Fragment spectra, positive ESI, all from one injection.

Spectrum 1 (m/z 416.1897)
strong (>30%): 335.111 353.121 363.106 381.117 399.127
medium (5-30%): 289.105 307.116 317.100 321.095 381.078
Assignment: Reads as metal adduct ion. Confidence 0.86. Elutes at 3.1 min.

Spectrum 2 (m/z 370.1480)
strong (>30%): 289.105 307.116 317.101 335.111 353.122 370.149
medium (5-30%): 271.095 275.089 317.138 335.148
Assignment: Ion C17H24NO8+, likely [M+NH4]+ of C17H20O8; structure open. Confidence 0.85. Elutes at 3.2 min.
Assigned peaks: 271.095 C16H15O4+ loss of CH9NO4 | 289.105 C16H17O5+ loss of CH7NO3 | 307.116 C16H19O6+ loss of CH5NO2 | 317.101 C17H17O6+ loss of 2 H2O + NH3 | 335.111 C17H19O7+ loss of H2O + NH3 | 353.122 C17H21O8+ loss of NH3 | 370.149 precursor

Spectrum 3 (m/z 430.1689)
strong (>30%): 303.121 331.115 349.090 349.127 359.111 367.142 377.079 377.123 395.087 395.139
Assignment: Ion C19H28NO10+, likely [M+NH4]+ of C19H24O10; structure open. Confidence 0.96. Elutes at 3.2 min.
Assigned peaks: 303.121 C17H19O5+ | 331.115 C18H19O6+ loss of CH9NO4 | 349.090 C17H17O8+ loss of C2H11NO2 | 349.127 C18H21O7+ loss of CH7NO3 | 359.111 C19H19O7+ loss of H9NO3

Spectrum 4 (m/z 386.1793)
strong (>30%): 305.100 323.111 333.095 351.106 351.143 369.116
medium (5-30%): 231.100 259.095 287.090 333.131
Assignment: Ion C18H28NO8+, likely [M+NH4]+ of C18H24O8; structure open. Confidence 0.96. Elutes at 3.2 min.
Assigned peaks: 259.095 C15H15O4+ | 287.090 C16H15O5+ loss of C2H13NO3 | 305.100 C16H17O6+ loss of C2H11NO2 | 323.111 C16H19O7+ loss of C2H9NO | 333.131 C18H21O6+ loss of 2 H2O + NH3 | 351.143 C18H23O7+ loss of H2O + NH3

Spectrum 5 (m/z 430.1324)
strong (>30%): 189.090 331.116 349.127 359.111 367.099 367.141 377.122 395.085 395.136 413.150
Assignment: Ion C18H24NO11+, likely [M+NH4]+ of C18H20O11; structure open. Confidence 0.90. Elutes at 3.2 min.
Assigned peaks: 189.090 C12H13O2+

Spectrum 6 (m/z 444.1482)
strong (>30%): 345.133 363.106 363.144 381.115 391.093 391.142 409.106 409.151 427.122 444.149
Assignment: Ion C19H26NO11+, likely [M+NH4]+ of C19H22O11; structure open. Confidence 0.95. Elutes at 3.3 min.
Assigned peaks: 363.106 C18H19O8+ loss of CH7NO3 | 381.115 C18H21O9+ loss of CH5NO2 | 427.122 C19H23O11+ loss of NH3 | 444.149 precursor

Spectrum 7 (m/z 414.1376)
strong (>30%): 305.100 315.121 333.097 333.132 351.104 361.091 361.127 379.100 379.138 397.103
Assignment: Ion C18H24NO10+, likely [M+NH4]+ of C18H20O10; structure open. Confidence 0.87. Elutes at 3.3 min.
Assigned peaks: 305.100 C16H17O6+ | 333.097 C17H17O7+ loss of CH7NO3 | 361.091 C18H17O8+ loss of 2 H2O + NH3 | 379.100 C18H19O9+ loss of H2O + NH3

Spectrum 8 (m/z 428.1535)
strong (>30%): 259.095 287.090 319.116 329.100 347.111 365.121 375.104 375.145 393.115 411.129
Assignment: Ion C19H26NO10+, likely [M+NH4]+ of C19H22O10; structure open. This scan alone may not settle the call. Confidence 0.92. Elutes at 3.3 min.
Assigned peaks: 259.095 C15H15O4+ | 287.090 C16H15O5+ | 319.116 C17H19O6+ | 329.100 C18H17O6+ loss of CH9NO4 | 347.111 C18H19O7+ loss of CH7NO3 | 365.121 C18H21O8+ loss of CH5NO2 | 393.115 C19H21O9+ loss of H2O + NH3

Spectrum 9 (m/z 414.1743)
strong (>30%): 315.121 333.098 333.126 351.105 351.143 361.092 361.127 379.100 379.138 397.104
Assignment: Ion C19H28NO9+, likely [M+NH4]+ of C19H24O9; structure open. Confidence 0.96. Elutes at 3.3 min.
Assigned peaks: 315.121 C18H19O5+ loss of CH9NO4 | 351.105 C17H19O8+ loss of C2H9NO | 351.143 C18H23O7+ loss of CH5NO2 | 361.127 C19H21O7+ loss of 2 H2O + NH3 | 379.138 C19H23O8+ loss of H2O + NH3

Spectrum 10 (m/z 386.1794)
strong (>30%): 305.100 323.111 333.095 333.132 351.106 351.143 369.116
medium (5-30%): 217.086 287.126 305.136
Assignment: Ion C18H28NO8+, likely [M+NH4]+ of C18H24O8; structure open. Confidence 0.96. Elutes at 3.4 min.
Assigned peaks: 287.126 C17H19O4+ loss of CH9NO4 | 305.100 C16H17O6+ loss of C2H11NO2 | 305.136 C17H21O5+ loss of CH7NO3 | 323.111 C16H19O7+ loss of C2H9NO | 333.132 C18H21O6+ loss of 2 H2O + NH3 | 351.143 C18H23O7+ loss of H2O + NH3

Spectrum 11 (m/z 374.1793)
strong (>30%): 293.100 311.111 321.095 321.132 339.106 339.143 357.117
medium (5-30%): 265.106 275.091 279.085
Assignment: Ion C17H28NO8+, likely [M+NH4]+ of C17H24O8; structure open. Confidence 0.96. Elutes at 3.4 min.
Assigned peaks: 265.106 C14H17O5+ | 275.091 C15H15O5+ loss of C2H13NO3 | 279.085 C14H15O6+ loss of C3H13NO2 | 293.100 C15H17O6+ loss of C2H11NO2 | 311.111 C15H19O7+ loss of C2H9NO | 321.132 C17H21O6+ loss of 2 H2O + NH3 | 339.143 C17H23O7+ loss of H2O + NH3

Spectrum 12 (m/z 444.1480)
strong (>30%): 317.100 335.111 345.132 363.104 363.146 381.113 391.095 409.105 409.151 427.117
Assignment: Ion formula C19H26NO11+; adduct and structure open. Confidence 0.99. Elutes at 3.4 min.
Assigned peaks: 317.100 C17H17O6+ | 335.111 C17H19O7+

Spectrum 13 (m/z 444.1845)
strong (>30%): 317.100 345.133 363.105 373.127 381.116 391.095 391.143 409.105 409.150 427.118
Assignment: Ion C20H30NO10+, likely [M+NH4]+ of C20H26O10; structure open. Confidence 0.91. Elutes at 3.4 min.
Assigned peaks: 317.100 C17H17O6+ | 345.133 C19H21O6+ loss of CH9NO4 | 363.105 C18H19O8+ loss of C2H11NO2 | 373.127 C20H21O7+ loss of H9NO3 | 381.116 C18H21O9+ loss of C2H9NO

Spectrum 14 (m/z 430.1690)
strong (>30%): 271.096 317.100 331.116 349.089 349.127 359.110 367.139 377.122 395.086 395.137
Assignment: Ion C19H28NO10+, likely [M+NH4]+ of C19H24O10; structure open. Confidence 0.95. Elutes at 3.4 min.
Assigned peaks: 271.096 C16H15O4+ | 317.100 C17H17O6+ | 331.116 C18H19O6+ loss of CH9NO4 | 349.089 C17H17O8+ loss of C2H11NO2 | 349.127 C18H21O7+ loss of CH7NO3 | 359.110 C19H19O7+ loss of H9NO3 | 367.139 C18H23O8+ loss of CH5NO2 | 377.122 C19H21O8+ loss of 2 H2O + NH3

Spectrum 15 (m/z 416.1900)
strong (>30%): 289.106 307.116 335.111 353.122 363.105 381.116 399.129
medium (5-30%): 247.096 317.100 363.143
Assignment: Reads as metal adduct ion. Confidence 0.86. Elutes at 3.4 min.

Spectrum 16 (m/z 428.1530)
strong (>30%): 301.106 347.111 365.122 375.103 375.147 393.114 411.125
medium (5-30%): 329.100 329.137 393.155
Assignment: Ion C19H26NO10+, likely [M+NH4]+ of C19H22O10; structure open. Confidence 0.95. Elutes at 3.5 min.
Assigned peaks: 301.106 C17H17O5+ | 329.100 C18H17O6+ loss of CH9NO4 | 347.111 C18H19O7+ loss of CH7NO3 | 365.122 C18H21O8+ loss of CH5NO2

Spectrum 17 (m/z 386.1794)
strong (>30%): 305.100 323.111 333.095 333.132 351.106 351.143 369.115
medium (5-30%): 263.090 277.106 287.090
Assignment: Ion C18H28NO8+, likely [M+NH4]+ of C18H24O8; structure open. Confidence 0.97. Elutes at 3.5 min.
Assigned peaks: 277.106 C15H17O5+ | 287.090 C16H15O5+ loss of C2H13NO3 | 305.100 C16H17O6+ loss of C2H11NO2 | 323.111 C16H19O7+ loss of C2H9NO | 333.132 C18H21O6+ loss of 2 H2O + NH3 | 351.143 C18H23O7+ loss of H2O + NH3

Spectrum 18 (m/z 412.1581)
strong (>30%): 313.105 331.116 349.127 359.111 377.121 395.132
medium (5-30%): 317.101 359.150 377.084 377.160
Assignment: Ion C19H26NO9+, likely [M+NH4]+ of C19H22O9; structure open. Confidence 0.86. Elutes at 3.5 min.
Assigned peaks: 313.105 C18H17O5+ loss of CH9NO4 | 317.101 C17H17O6+ loss of C2H9NO3 | 331.116 C18H19O6+ loss of CH7NO3 | 349.127 C18H21O7+ loss of CH5NO2 | 359.111 C19H19O7+ loss of 2 H2O + NH3 | 377.121 C19H21O8+ loss of H2O + NH3 | 395.132 C19H23O9+ loss of NH3

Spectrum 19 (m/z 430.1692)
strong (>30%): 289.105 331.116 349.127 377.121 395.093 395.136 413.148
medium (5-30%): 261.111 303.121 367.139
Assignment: Ion C19H28NO10+, likely [M+NH4]+ of C19H24O10; structure open. Confidence 0.96. Elutes at 3.5 min.
Assigned peaks: 261.111 C15H17O4+ | 289.105 C16H17O5+ | 303.121 C17H19O5+ | 331.116 C18H19O6+ loss of CH9NO4 | 349.127 C18H21O7+ loss of CH7NO3 | 377.121 C19H21O8+ loss of 2 H2O + NH3

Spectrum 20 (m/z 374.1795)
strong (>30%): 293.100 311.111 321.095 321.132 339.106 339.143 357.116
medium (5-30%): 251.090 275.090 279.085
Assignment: Ion C17H28NO8+, likely [M+NH4]+ of C17H24O8; structure open. Confidence 0.96. Elutes at 3.5 min.
Assigned peaks: 275.090 C15H15O5+ loss of C2H13NO3 | 279.085 C14H15O6+ loss of C3H13NO2 | 293.100 C15H17O6+ loss of C2H11NO2 | 311.111 C15H19O7+ loss of C2H9NO | 321.132 C17H21O6+ loss of 2 H2O + NH3 | 339.143 C17H23O7+ loss of H2O + NH3

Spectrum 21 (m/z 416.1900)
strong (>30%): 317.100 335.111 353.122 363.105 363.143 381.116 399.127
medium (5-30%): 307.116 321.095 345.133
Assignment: Ion C19H30NO9+, likely [M+NH4]+ of C19H26O9; structure open. Confidence 0.94. Elutes at 3.5 min.
Assigned peaks: 307.116 C16H19O6+ | 317.100 C17H17O6+ loss of C2H13NO3 | 321.095 C16H17O7+ loss of C3H13NO2 | 335.111 C17H19O7+ loss of C2H11NO2 | 345.133 C19H21O6+ loss of H9NO3 | 353.122 C17H21O8+ loss of C2H9NO | 363.143 C19H23O7+ loss of 2 H2O + NH3

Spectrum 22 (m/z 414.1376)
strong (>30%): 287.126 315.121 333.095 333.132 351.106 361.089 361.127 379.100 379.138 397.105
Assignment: Reads as metal adduct ion. Confidence 0.65. Elutes at 3.5 min.

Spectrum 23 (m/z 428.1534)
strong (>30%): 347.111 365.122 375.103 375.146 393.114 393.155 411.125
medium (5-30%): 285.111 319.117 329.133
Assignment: Ion C19H26NO10+, likely [M+NH4]+ of C19H22O10; structure open. Confidence 0.87. Elutes at 3.6 min.
Assigned peaks: 285.111 C17H17O4+ | 319.117 C17H19O6+ | 347.111 C18H19O7+ loss of CH7NO3 | 365.122 C18H21O8+ loss of CH5NO2

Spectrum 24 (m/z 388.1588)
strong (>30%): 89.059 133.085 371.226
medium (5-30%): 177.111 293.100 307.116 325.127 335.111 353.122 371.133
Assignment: Ion C17H26NO9+, likely [M+NH4]+ of C17H22O9; structure open. Confidence 0.83. Elutes at 3.6 min.
Assigned peaks: 89.059 C4H9O2+ | 133.085 C6H13O3+ | 177.111 C8H17O4+ | 293.100 C15H17O6+ loss of C2H9NO3 | 307.116 C16H19O6+ loss of CH7NO3 | 325.127 C16H21O7+ loss of CH5NO2 | 335.111 C17H19O7+ loss of 2 H2O + NH3 | 353.122 C17H21O8+ loss of H2O + NH3 | 371.133 C17H23O9+ loss of NH3

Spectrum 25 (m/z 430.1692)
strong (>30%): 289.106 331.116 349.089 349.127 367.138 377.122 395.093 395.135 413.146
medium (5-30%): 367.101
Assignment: Ion C19H28NO10+, likely [M+NH4]+ of C19H24O10; structure open. Confidence 0.95. Elutes at 3.6 min.
Assigned peaks: 289.106 C16H17O5+ | 331.116 C18H19O6+ loss of CH9NO4 | 349.089 C17H17O8+ loss of C2H11NO2 | 349.127 C18H21O7+ loss of CH7NO3 | 367.101 C17H19O9+ loss of C2H9NO | 367.138 C18H23O8+ loss of CH5NO2 | 377.122 C19H21O8+ loss of 2 H2O + NH3

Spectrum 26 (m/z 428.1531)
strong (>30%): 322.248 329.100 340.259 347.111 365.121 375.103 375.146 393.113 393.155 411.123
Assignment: Ion C19H26NO10+, likely [M+NH4]+ of C19H22O10; structure open. Confidence 0.86. Elutes at 3.7 min.
Assigned peaks: 329.100 C18H17O6+ loss of CH9NO4 | 347.111 C18H19O7+ loss of CH7NO3 | 365.121 C18H21O8+ loss of CH5NO2

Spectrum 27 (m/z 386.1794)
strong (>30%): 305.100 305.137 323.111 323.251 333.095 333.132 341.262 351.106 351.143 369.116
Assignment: Ion C18H28NO8+, likely [M+NH4]+ of C18H24O8; structure open. Confidence 0.96. Elutes at 3.8 min.
Assigned peaks: 305.100 C16H17O6+ loss of C2H11NO2 | 305.137 C17H21O5+ loss of CH7NO3 | 323.111 C16H19O7+ loss of C2H9NO | 333.132 C18H21O6+ loss of 2 H2O + NH3 | 351.143 C18H23O7+ loss of H2O + NH3

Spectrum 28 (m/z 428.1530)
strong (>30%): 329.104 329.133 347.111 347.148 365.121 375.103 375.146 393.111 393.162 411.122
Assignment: Ion C19H26NO10+, likely [M+NH4]+ of C19H22O10; structure open. Confidence 0.87. Elutes at 3.8 min.
Assigned peaks: 347.111 C18H19O7+ loss of CH7NO3 | 365.121 C18H21O8+ loss of CH5NO2

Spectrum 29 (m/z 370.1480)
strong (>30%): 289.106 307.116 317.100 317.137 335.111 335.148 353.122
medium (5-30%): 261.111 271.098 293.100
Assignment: Ion C17H24NO8+, likely [M+NH4]+ of C17H20O8; structure open. Confidence 0.85. Elutes at 3.8 min.
Assigned peaks: 261.111 C15H17O4+ | 289.106 C16H17O5+ loss of CH7NO3 | 293.100 C15H17O6+ loss of C2H7NO2 | 307.116 C16H19O6+ loss of CH5NO2 | 317.100 C17H17O6+ loss of 2 H2O + NH3 | 335.111 C17H19O7+ loss of H2O + NH3 | 353.122 C17H21O8+ loss of NH3

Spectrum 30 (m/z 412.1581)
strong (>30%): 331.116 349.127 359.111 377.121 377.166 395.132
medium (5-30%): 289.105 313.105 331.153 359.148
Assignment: Ion C19H26NO9+, likely [M+NH4]+ of C19H22O9; structure open. Confidence 0.88. Elutes at 3.8 min.
Assigned peaks: 289.105 C16H17O5+ | 313.105 C18H17O5+ loss of CH9NO4 | 331.116 C18H19O6+ loss of CH7NO3 | 349.127 C18H21O7+ loss of CH5NO2 | 359.111 C19H19O7+ loss of 2 H2O + NH3 | 377.121 C19H21O8+ loss of H2O + NH3 | 395.132 C19H23O9+ loss of NH3

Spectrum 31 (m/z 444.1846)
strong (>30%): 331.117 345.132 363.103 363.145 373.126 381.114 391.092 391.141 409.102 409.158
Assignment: Ion C20H30NO10+, likely [M+NH4]+ of C20H26O10; structure open. This scan alone may not settle the call. Confidence 0.89. Elutes at 3.9 min.
Assigned peaks: 331.117 C18H19O6+ | 345.132 C19H21O6+ loss of CH9NO4 | 373.126 C20H21O7+ loss of H9NO3

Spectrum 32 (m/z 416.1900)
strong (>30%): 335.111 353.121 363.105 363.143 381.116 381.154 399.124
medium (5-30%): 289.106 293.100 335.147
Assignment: Ion C19H30NO9+, likely [M+NH4]+ of C19H26O9; structure open. Confidence 0.93. Elutes at 3.9 min.
Assigned peaks: 289.106 C16H17O5+ | 335.111 C17H19O7+ loss of C2H11NO2 | 335.147 C18H23O6+ loss of CH7NO3 | 353.121 C17H21O8+ loss of C2H9NO | 363.143 C19H23O7+ loss of 2 H2O + NH3 | 381.154 C19H25O8+ loss of H2O + NH3

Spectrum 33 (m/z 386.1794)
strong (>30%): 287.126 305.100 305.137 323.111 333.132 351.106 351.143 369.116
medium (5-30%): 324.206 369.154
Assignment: Ion C18H28NO8+, likely [M+NH4]+ of C18H24O8; structure open. Confidence 0.97. Elutes at 3.9 min.
Assigned peaks: 287.126 C17H19O4+ loss of CH9NO4 | 305.100 C16H17O6+ loss of C2H11NO2 | 305.137 C17H21O5+ loss of CH7NO3 | 323.111 C16H19O7+ loss of C2H9NO | 333.132 C18H21O6+ loss of 2 H2O + NH3 | 351.143 C18H23O7+ loss of H2O + NH3 | 369.154 C18H25O8+ loss of NH3

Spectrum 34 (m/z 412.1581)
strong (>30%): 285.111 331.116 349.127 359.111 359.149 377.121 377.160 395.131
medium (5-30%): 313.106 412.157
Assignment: Ion C19H26NO9+, likely [M+NH4]+ of C19H22O9; structure open. Confidence 0.88. Elutes at 4.0 min.
Assigned peaks: 285.111 C17H17O4+ | 313.106 C18H17O5+ loss of CH9NO4 | 331.116 C18H19O6+ loss of CH7NO3 | 349.127 C18H21O7+ loss of CH5NO2 | 359.111 C19H19O7+ loss of 2 H2O + NH3 | 377.121 C19H21O8+ loss of H2O + NH3 | 395.131 C19H23O9+ loss of NH3 | 412.157 precursor

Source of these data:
Source given for the study: environmental samples
Mass spectrometer: Q Exactive
Setting: Amazon rain-forest soil
Extract: solid phase extraction (PPL), methanol
Method: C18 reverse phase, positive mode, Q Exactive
Material: soil dissolved organic matter
Dataset: Soil DOM
